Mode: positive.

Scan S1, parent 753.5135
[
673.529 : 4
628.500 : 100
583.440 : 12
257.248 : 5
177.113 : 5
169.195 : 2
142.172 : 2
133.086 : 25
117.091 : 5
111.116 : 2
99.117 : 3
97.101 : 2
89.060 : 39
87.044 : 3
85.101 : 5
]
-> Small ions: 133.086 C6H13O3+, 89.060 C4H9O2+. RT = 6.3 min

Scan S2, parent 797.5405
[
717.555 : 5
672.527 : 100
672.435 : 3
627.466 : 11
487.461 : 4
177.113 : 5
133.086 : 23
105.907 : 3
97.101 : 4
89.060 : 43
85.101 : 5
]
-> Small ions: 133.086 C6H13O3+, 89.060 C4H9O2+. RT = 6.4 min

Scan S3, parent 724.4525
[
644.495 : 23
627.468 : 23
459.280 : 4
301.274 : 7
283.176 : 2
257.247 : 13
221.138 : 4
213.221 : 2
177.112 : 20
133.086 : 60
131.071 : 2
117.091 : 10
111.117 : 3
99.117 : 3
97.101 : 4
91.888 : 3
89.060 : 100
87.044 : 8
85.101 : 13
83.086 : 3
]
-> Tentatively CCCCCCCCCCCCOCCOCCOCCOCCOCCOCCOCCOCCOCCOCCOS(=O)(=O)O or a related isomer (C32H66O14S, [M+NH4]+). Likely class: Organic sulfuric acids and derivatives. Estimated probability 0.66. RT = 6.4 min.
Candidates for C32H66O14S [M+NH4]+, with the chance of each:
  CCCCCCCCCCCCOCCOCCOCCOCCOCCOCCOCCOCCOCCOCCOS(=O)(=O)O, p=0.66
  none of these, p=0.34
Assigned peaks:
  627.468: C32H67O11+ (H3NO3S lost)
  459.280: C20H43O11+
  301.274: C18H37O3+
  257.247: C16H33O2+
  177.112: C8H17O4+
  133.086: C6H13O3+
  117.091: C6H13O2+
  97.101: C7H13+
  89.060: C4H9O2+
  87.044: C4H7O2+
  85.101: C6H13+

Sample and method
Instrument: Q Exactive
Study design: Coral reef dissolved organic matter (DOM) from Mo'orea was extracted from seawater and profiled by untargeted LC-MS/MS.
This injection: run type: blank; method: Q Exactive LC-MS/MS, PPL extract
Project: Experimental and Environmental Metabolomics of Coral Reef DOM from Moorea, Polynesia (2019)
